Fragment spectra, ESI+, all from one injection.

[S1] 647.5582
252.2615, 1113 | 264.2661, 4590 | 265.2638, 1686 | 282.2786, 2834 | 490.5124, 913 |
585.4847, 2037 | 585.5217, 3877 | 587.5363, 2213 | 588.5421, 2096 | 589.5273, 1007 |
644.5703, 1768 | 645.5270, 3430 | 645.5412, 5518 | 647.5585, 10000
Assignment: Losses from the precursor: C2H4O2 to 587.5363. tR 12.5 min.

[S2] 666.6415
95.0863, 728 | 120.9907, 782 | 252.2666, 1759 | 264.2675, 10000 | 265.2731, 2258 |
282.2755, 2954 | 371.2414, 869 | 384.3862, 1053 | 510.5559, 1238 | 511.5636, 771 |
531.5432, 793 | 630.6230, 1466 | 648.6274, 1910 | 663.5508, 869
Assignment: Losses from the precursor: 2 H2O to 630.6230. Fragments with one fitting formula: 95.0863 C7H11+. tR 12.5 min.

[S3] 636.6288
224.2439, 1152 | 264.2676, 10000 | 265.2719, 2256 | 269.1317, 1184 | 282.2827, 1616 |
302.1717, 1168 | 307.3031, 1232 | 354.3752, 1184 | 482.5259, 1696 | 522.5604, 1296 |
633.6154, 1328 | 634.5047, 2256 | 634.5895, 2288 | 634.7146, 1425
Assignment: A weak lead: Cer 41:1;O2, C41H81NO3, [M+H]+. Some main peaks are unassigned, so the spectrum may be mixed. tR 12.5 min.

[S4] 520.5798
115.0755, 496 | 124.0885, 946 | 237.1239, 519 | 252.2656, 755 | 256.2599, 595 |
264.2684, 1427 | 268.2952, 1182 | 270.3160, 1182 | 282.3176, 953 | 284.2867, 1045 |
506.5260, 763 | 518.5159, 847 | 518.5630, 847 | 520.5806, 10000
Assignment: Fragments with one fitting formula: 115.0755 C6H11O2+. tR 12.6 min.

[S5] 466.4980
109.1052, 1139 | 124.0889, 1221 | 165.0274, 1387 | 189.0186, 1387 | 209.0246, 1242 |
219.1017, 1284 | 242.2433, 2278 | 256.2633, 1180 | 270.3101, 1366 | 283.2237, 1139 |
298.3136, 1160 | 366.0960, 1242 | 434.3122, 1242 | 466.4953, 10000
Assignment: Best ion formula, uncertain: C31H64NO+. A better scan would help confirm this. tR 12.8 min.

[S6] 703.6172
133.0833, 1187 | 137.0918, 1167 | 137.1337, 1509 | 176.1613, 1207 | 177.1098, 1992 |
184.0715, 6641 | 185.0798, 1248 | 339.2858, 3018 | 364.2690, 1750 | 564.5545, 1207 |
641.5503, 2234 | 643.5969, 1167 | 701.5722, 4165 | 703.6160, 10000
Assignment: Losses from the precursor: C2H4O2 to 643.5969. tR 13.0 min.

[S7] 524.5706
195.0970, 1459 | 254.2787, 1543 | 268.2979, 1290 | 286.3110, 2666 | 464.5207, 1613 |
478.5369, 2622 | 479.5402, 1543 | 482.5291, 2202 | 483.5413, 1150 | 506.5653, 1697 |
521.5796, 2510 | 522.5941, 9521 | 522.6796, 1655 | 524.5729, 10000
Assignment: Best ion formula, uncertain: C35H74NO+. A better scan would help confirm this. tR 13.1 min.

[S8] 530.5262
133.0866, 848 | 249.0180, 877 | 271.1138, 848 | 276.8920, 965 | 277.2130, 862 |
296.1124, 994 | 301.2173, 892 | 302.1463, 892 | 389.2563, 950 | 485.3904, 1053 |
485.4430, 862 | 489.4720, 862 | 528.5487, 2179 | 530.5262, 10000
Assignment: Best ion formula, uncertain: C36H68NO+. A better scan would help confirm this. tR 13.1 min.

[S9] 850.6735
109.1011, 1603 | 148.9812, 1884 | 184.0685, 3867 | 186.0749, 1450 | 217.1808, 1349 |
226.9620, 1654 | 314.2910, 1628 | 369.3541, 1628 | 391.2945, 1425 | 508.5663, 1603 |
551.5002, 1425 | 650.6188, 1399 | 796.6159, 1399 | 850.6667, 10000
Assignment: Fragments with one fitting formula: 109.1011 C8H13+. tR 13.0 min.

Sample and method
Sample origin: Homo sapiens
MS platform: maXis
Treatment: culture in medium at set pH
Dose: pH 7.5
Clinical group: cystic fibrosis
Material: cystic fibrosis sputum
Study: WinCF pH Experiment Dec 2015
